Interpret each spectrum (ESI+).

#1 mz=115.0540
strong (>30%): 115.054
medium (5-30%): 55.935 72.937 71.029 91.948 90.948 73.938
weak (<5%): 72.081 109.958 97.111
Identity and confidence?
Reads as inorganic or metal-containing ion. This scan alone may not settle the call. (p = 0.78). Observed at 4.4 min.

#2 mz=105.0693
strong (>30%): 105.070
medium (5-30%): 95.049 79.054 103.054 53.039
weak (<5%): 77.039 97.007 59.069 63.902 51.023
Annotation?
Ion formula C8H9+; adduct and structure open. Observed at 4.4 min.

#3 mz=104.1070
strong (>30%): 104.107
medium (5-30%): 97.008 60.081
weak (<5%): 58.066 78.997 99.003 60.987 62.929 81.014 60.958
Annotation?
Ion formula C5H14NO+; adduct and structure open. Observed at 4.5 min.

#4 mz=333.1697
strong (>30%): 227.070 241.122 [C16H17O2+ (loss of C3H8O3)]
medium (5-30%): 185.096 [C13H13O+] 203.070 [C12H11O3+] 225.091 273.148 [C17H21O3+ (loss of C2H4O2)] 175.075 [C11H11O2+] 255.139 [C17H19O2+ (loss of C2H6O3)] 131.086 [C10H11+] 159.044 [C10H7O2+]
What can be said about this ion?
Ion formula C19H25O5+; adduct and structure open. (p = 0.92). Observed at 4.6 min.

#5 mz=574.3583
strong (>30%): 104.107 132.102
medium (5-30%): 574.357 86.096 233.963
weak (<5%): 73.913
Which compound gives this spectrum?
Tentative formulas, best first: C29H52NO10+ (80% of fragment height). Assuming C29H52NO10+: fragments: 132.102 C6H14NO2+, 104.107 C5H14NO+, 86.096 C5H12N+. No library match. Observed at 4.7 min.

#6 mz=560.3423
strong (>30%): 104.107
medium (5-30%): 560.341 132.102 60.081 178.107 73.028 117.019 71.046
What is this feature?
Tentative formulas, best first: C28H50NO10+ (83% of fragment height). Assuming C28H50NO10+: assigned ions: 178.107 C7H16NO4+, 73.028 C3H5O2+. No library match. Observed at 4.7 min.

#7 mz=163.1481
strong (>30%): 105.034 163.148 [C12H19+ precursor] 107.085 [C8H11+ (loss of C4H8)] 81.070 [C6H9+ (loss of C6H10)] 93.070 [C7H9+ (loss of C5H10)] 121.101 [C9H13+ (loss of C3H6)]
medium (5-30%): 95.086 [C7H11+ (loss of C5H8)] 139.982 79.055 [C6H7+ (loss of C6H12)] 140.030
Annotation?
Ion formula C12H19+; adduct and structure open. (p = 0.99). Observed at 4.7 min.

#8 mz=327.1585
strong (>30%): 327.159 [C20H23O4+ precursor] 173.059 [C11H9O2+] 285.148 [C18H21O3+ (loss of C2H2O)] 95.049 [C6H7O+] 281.153 [C19H21O2+ (loss of CH2O2)]
medium (5-30%): 165.055 [C9H9O3+] 201.054 [C12H9O3+] 175.075 [C11H11O2+] 269.117 [C17H17O3+ (loss of C3H6O)] 309.148 [C20H21O3+ (loss of H2O)]
What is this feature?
Best ion formula, uncertain: C20H23O4+. This scan alone may not settle the call. (p = 0.82). Observed at 4.8 min.

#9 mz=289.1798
strong (>30%): 90.977
medium (5-30%): 289.179 [C18H25O3+ precursor] 220.935 117.070 [C9H9+] 187.148 [C14H19+] 93.070 [C7H9+] 169.102 [C13H13+] 271.169 [C18H23O2+ (loss of H2O)] 91.054 [C7H7+] 105.070 [C8H9+]
What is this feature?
Ion formula C18H25O3+; adduct and structure open. (p = 0.97). Observed at 4.8 min.
Structure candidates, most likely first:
  CCC=CCC(O)C=CC1C=CC(=O)C1CCCCC(=O)O as [M+H-H2O]+ 0.08
  CCC1OC(=O)CCCCC=CCC#CC2C1CC1OC12 as [M+H]+ 0.03
  other 0.89

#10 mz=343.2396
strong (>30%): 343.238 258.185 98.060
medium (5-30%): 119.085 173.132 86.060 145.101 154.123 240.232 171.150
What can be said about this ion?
Small ions: 173.132 C13H17+, 154.123 C9H16NO+, 145.101 C11H13+, 119.085 C9H11+, 98.060 C5H8NO+, 86.060 C4H8NO+. Formula: undetermined. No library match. Observed at 4.9 min.

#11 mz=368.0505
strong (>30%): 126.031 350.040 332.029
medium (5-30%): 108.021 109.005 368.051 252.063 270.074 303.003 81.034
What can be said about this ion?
Mass differences fit H2O to 350.040, 2 H2O to 332.029, H3PO4 to 270.074. Tentative formulas, best first: C10H20KNO9P+ (98% of fragment height). Top candidate: [M+K]+ of C10H20NO9P. Assuming C10H20KNO9P+: peaks explained: 350.040 C10H18KNO8P+, 332.029 C10H16KNO7P+, 303.003 C9H13KO7P+, 252.063 C8H15NO6P+, 81.034 C5H5O+. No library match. Observed at 4.9 min.

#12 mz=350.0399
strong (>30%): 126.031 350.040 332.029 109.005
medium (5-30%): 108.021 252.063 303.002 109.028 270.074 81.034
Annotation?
Mass differences fit H2O to 332.029. Tentative formulas, best first: C14H14ClNNaO6+ (89% of fragment height). Top candidate: [M+Na]+ of C14H14ClNO6. Assuming C14H14ClNNaO6+: assigned ions: 332.029 C14H12ClNNaO5+, 270.074 C13H13NNaO4+, 252.063 C13H11NNaO3+, 109.028 C6H5O2+, 108.021 C3H7ClNO+, 81.034 C5H5O+. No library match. Observed at 5.0 min.

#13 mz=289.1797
strong (>30%): 90.977 106.086 187.147 [C14H19+] 145.101 [C11H13+] 131.085 [C10H11+] 211.148 [C16H19+ (loss of C2H6O3)]
medium (5-30%): 173.132 [C13H17+] 133.101 [C10H13+] 88.076 271.169 [C18H23O2+ (loss of H2O)]
What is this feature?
Ion formula C18H25O3+; adduct and structure open. (p = 0.96). Observed at 5.3 min.

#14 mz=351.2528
strong (>30%): 259.206 [C18H27O+ (loss of C3H8O3)] 161.132 [C12H17+] 351.252 [C21H35O4+ precursor] 241.195 [C18H25+] 175.148 [C13H19+] 147.117 [C11H15+] 81.070 [C6H9+] 93.070 [C7H9+] 119.085 [C9H11+] 121.101 [C9H13+]
Identity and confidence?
Likely the lipid MG 18:4 (C21H34O4, [M+H]+). (p = 0.72). Observed at 5.3 min.

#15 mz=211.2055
strong (>30%): 57.070 [C4H9+] 71.086 [C5H11+] 95.085 [C7H11+] 81.070 [C6H9+]
medium (5-30%): 85.101 [C6H13+] 69.070 [C5H9+] 67.054 [C5H7+] 109.101 [C8H13+] 55.055 [C4H7+] 169.101
Which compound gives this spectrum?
[M+H-H2O]+ of C14H28O2; a weak lead is Myristic acid, CCCCCCCCCCCCCC(=O)O or something close to it. (p = 0.55). Observed at 5.5 min.
Structure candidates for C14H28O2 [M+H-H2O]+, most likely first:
  Myristic acid, CCCCCCCCCCCCCC(=O)O 0.34
  2-hydroxytetradecan-5-one, CCCCCCCCCC(=O)CCC(C)O 0.08
  1-hydroxytetradecan-4-one, CCCCCCCCCCC(=O)CCCO 0.05
  other 0.53

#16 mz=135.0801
strong (>30%): 107.085 [C8H11+ (loss of CO)]
medium (5-30%): 91.054 [C7H7+ (loss of C2H4O)] 105.070 [C8H9+ (loss of CH2O)] 135.080 [C9H11O+ precursor] 109.065 [C7H9O+ (loss of C2H2)]
weak (<5%): 79.054 [C6H7+ (loss of C3H4O)] 119.060
Identity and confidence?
C9H11O+; most likely C9H10O as [M+H]+. No structure assigned. Class: Benzene and substituted derivatives. (p = 0.88). Observed at 5.6 min.
Structure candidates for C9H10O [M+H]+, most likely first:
  3,4-Dimethylbenzaldehyde, Cc1ccc(C=O)cc1C 0.15
  2,4-Dimethylbenzaldehyde, Cc1ccc(C=O)c(C)c1 0.07
  3,5-Dimethylbenzaldehyde, Cc1cc(C)cc(C=O)c1 0.04
  other 0.74

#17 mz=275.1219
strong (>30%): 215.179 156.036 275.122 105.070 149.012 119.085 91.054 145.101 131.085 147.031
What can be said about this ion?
Small ions: 145.101 C11H13+, 131.085 C10H11+, 119.085 C9H11+, 105.070 C8H9+, 91.054 C7H7+. Commonly read as 91.054 (benzyl or tropylium), though other structures fit. Formula: undetermined. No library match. Observed at 5.6 min.

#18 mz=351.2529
strong (>30%): 259.205 [C18H27O+ (loss of C3H8O3)] 161.132 [C12H17+] 351.252 [C21H35O4+ precursor] 241.195 [C18H25+] 175.148 [C13H19+] 147.117 [C11H15+] 119.085 [C9H11+] 133.101 [C10H13+] 121.101 [C9H13+] 81.070 [C6H9+]
What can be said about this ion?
Likely the lipid MG 18:4 (C21H34O4, [M+H]+). (p = 0.72). Observed at 5.8 min.

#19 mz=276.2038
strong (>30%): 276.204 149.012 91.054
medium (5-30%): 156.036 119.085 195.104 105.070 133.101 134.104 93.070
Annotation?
Ion formula C18H27O2+; adduct and structure open. What was isolated is the M+1 isotope of that ion. Observed at 5.8 min.

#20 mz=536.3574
strong (>30%): 104.107 [C5H14NO+]
medium (5-30%): 536.358 [C30H50NO7+ precursor] 132.102 [C6H14NO2+] 178.107 [C7H16NO4+]
weak (<5%): 73.028 60.081 86.096
What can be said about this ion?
[M+H]+ of C30H49NO7; a weak lead is LDGCC 20:5, CCC=CCC=CCC=CCC=CCC=CCCCC(=O)OCC(O)COC(OCC[N+](C)(C)C)C(=O)[O-] or something close to it. This scan alone may not settle the call. (p = 0.66). Observed at 6.0 min.
Structure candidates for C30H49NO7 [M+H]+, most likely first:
  LDGCC 20:5, CCC=CCC=CCC=CCC=CCC=CCCCC(=O)OCC(O)COC(OCC[N+](C)(C)C)C(=O)[O-] 0.66
  other 0.34

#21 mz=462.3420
strong (>30%): 104.107 [C5H14NO+] 462.342 [C24H48NO7+ precursor]
medium (5-30%): 132.102 [C6H14NO2+]
weak (<5%): 86.096 [C5H12N+] 60.081 73.029
Identity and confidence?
[M+H]+ of C24H47NO7; a weak lead is LDGCC 14:0, CCCCCCCCCCCCCC(=O)OCC(O)COC(OCC[N+](C)(C)C)C(=O)[O-] or something close to it. (p = 0.63). Observed at 6.0 min.
Structure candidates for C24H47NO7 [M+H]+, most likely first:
  LDGCC 14:0, CCCCCCCCCCCCCC(=O)OCC(O)COC(OCC[N+](C)(C)C)C(=O)[O-] 0.63
  other 0.37

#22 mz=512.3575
strong (>30%): 104.107 [C5H14NO+] 512.359 [C28H50NO7+ precursor] 132.102 [C6H14NO2+]
medium (5-30%): 265.104 476.223 246.803
Identity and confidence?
[M+H]+ of C28H49NO7; probably LDGCC 18:3, CCC=CCC=CCC=CCCCCCCCC(=O)OCC(O)COC(OCC[N+](C)(C)C)C(=O)[O-] or a near isomer. (p = 0.82). Observed at 6.0 min.
Structure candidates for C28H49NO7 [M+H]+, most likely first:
  LDGCC 18:3, CCC=CCC=CCC=CCCCCCCCC(=O)OCC(O)COC(OCC[N+](C)(C)C)C(=O)[O-] 0.46
  other 0.54

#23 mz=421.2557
strong (>30%): 219.099 [C11H16NaO3+] 333.167 [C17H26NaO5+ (loss of C5H12O)] 387.250
medium (5-30%): 209.114 [C10H18NaO3+] 403.244 369.240 170.945 162.065 78.881
weak (<5%): 51.998
Identity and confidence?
A weak lead: FA 21:3;O4 methyl ester, C22H38O6, [M+Na]+. (p = 0.61). Observed at 6.0 min.

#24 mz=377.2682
strong (>30%): 377.267 [C23H37O4+ precursor] 285.221 [C20H29O+ (loss of C3H8O3)] 267.210 [C20H27+] 201.164 [C15H21+] 81.070 [C6H9+] 96.044 95.085 [C7H11+] 121.101 [C9H13+] 173.132 [C13H17+] 187.148 [C14H19+]
Annotation?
Likely the lipid MG 20:5 (C23H36O4, [M+H]+). (p = 0.72). Observed at 6.0 min.

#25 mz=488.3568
strong (>30%): 104.107 [C5H14NO+] 488.358 [C26H50NO7+ precursor]
medium (5-30%): 132.102 [C6H14NO2+] 178.107 [C7H16NO4+]
weak (<5%): 86.096 [C5H12N+] 133.012 181.069 73.028 196.246 303.871
Best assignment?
[M+H]+ of C26H49NO7; probably CCCCCCC=CCCCCCCCC(=O)OCC(O)COC(OCC[N+](C)(C)C)C(=O)[O-] or a near isomer. (p = 0.75). Observed at 6.0 min.
Structure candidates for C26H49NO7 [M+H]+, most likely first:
  CCCCCCC=CCCCCCCCC(=O)OCC(O)COC(OCC[N+](C)(C)C)C(=O)[O-] 0.75
  other 0.25

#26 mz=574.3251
strong (>30%): 313.273 [C19H37O3+]
medium (5-30%): 239.237 [C16H31O+] 95.085 [C7H11+] 57.070 [C4H9+] 71.086 [C5H11+] 81.070 [C6H9+] 85.101 [C6H13+] 109.101 [C8H13+] 83.086 [C6H11+] 313.309 [C20H41O2+]
Which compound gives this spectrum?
A weak lead: SQMG 16:0, C25H48O11S, [M+NH4]+. (p = 0.57). Observed at 6.1 min.

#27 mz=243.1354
strong (>30%): 173.132 [C13H17+ (loss of CH3NaO2)] 131.085 [C10H11+] 159.117 [C12H15+ (loss of C2H5NaO2)] 145.101 [C11H13+ (loss of C3H7NaO2)] 187.148 161.132 [C12H17+ (loss of C2H3NaO2)] 243.136 [C14H20NaO2+ precursor]
medium (5-30%): 119.085 [C9H11+] 121.101 [C9H13+] 91.054 [C7H7+]
Identity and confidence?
Best ion formula, uncertain: C14H20NaO2+. (p = 0.66). Observed at 6.2 min.

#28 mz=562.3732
strong (>30%): 104.107 [C5H14NO+]
medium (5-30%): 562.373 [C32H52NO7+ precursor] 132.102 [C6H14NO2+] 60.081 [C3H10N+] 73.029 [C3H5O2+]
weak (<5%): 178.107 [C7H16NO4+] 86.096 [C5H12N+]
What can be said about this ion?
[M+H]+ of C32H51NO7; a weak lead is LDGCC 22:6, CCC=CCC=CCC=CCC=CCC=CCC=CCCC(=O)OCC(O)COC(OCC[N+](C)(C)C)C(=O)[O-] or something close to it. (p = 0.66). Observed at 6.2 min.
Structure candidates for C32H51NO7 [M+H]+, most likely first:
  LDGCC 22:6, CCC=CCC=CCC=CCC=CCC=CCC=CCCC(=O)OCC(O)COC(OCC[N+](C)(C)C)C(=O)[O-] 0.66
  CCC=CCC=CCC=CCC=CCC=CCC=CCCC(=O)OC(CO)COC(OCC[N+](C)(C)C)C(=O)[O-] (in silico) 0.03
  other 0.31

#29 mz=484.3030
strong (>30%): 106.050 [C3H8NO3+] 75.044 [C3H7O2+] 88.039 [C3H6NO2+] 98.984 [H4O4P+] 71.086 [C5H11+] 57.070 [C4H9+] 155.010 [C3H8O5P+]
medium (5-30%): 60.045 [C2H6NO+] 85.101 [C6H13+] 397.271 [C19H42O6P+ (loss of C3H5NO2)]
Annotation?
Likely the lipid LPS O-16:0 (C22H46NO8P, [M+H]+). (p = 0.71). Observed at 6.3 min.

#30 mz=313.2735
strong (>30%): 313.273 [C19H37O3+ precursor] 57.070 [C4H9+] 71.086 [C5H11+]
medium (5-30%): 85.101 [C6H13+] 95.086 [C7H11+] 83.086 [C6H11+] 81.070 [C6H9+] 57.034 [C3H5O+] 109.101 [C8H13+] 69.070 [C5H9+]
What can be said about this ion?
Likely the lipid MG 16:0 (C19H38O4, [M+H-H2O]+). (p = 0.90). Observed at 6.3 min.

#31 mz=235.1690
strong (>30%): 235.169 [C15H23O2+ precursor]
medium (5-30%): 179.107 [C11H15O2+ (piece *c1cc(C=O)cc(C(C)(C)C)c1O)] 57.070 [C4H9+ (piece *C(C)(C)C)]
weak (<5%): 123.044 [C7H7O2+] 67.959
Best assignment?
Likely 3,5-Ditert-butyl-4-hydroxybenzaldehyde, CC(C)(C)c1cc(C=O)cc(C(C)(C)C)c1O (C15H22O2, [M+H]+). (p = 0.88). Observed at 6.4 min.
Structure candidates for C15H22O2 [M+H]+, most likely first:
  3,5-Ditert-butyl-4-hydroxybenzaldehyde, CC(C)(C)c1cc(C=O)cc(C(C)(C)C)c1O 0.88
  3,5-Di-tert-butylsalicylaldehyde, CC(C)(C)c1cc(C=O)c(O)c(C(C)(C)C)c1 0.06
  other 0.06

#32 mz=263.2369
strong (>30%): 263.237 [C18H31O+ precursor] 81.070 [C6H9+] 95.085 [C7H11+] 109.101 [C8H13+] 67.055 [C5H7+] 245.226 [C18H29+ (loss of H2O)]
medium (5-30%): 93.070 [C7H9+] 123.117 [C9H15+] 121.101 [C9H13+] 147.117 [C11H15+]
Identity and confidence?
Ion formula C18H31O+; adduct and structure open. Class: Fatty Acyls. (p = 1.00). Observed at 6.4 min.

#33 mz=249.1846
strong (>30%): 249.185 [C16H25O2+ precursor] 193.122 [C12H17O2+ (piece *c1cc(C(C)=O)cc(C(C)(C)C)c1O)]
medium (5-30%): 57.070 [C4H9+ (piece *C(C)(C)C)] 137.059 [C8H9O2+]
weak (<5%): 91.865 136.175 215.060 140.168 91.094 80.026
What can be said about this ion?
Likely 3',5'-Bis(tert-butyl)-4'-hydroxyacetophenone, CC(=O)c1cc(C(C)(C)C)c(O)c(C(C)(C)C)c1 (C16H24O2, [M+H]+). (p = 0.75). Observed at 6.4 min.
Structure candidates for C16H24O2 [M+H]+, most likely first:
  3',5'-Bis(tert-butyl)-4'-hydroxyacetophenone, CC(=O)c1cc(C(C)(C)C)c(O)c(C(C)(C)C)c1 0.75
  1-(3,5-ditert-butyl-2-hydroxyphenyl)ethanone, CC(=O)c1cc(C(C)(C)C)cc(C(C)(C)C)c1O 0.03
  7-tert-butyl-2,2,8-trimethyl-3,4-dihydrochromen-6-ol, Cc1c2c(cc(O)c1C(C)(C)C)CCC(C)(C)O2 0.03
  other 0.19

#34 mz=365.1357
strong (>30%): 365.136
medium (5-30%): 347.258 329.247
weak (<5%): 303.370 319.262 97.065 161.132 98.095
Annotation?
Best ion formula, uncertain: C20H22NaO5+. Another ion of the same compound would help confirm this. Observed at 6.4 min.

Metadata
Source given for the study: environmental samples
Mass spectrometer: Q Exactive
Study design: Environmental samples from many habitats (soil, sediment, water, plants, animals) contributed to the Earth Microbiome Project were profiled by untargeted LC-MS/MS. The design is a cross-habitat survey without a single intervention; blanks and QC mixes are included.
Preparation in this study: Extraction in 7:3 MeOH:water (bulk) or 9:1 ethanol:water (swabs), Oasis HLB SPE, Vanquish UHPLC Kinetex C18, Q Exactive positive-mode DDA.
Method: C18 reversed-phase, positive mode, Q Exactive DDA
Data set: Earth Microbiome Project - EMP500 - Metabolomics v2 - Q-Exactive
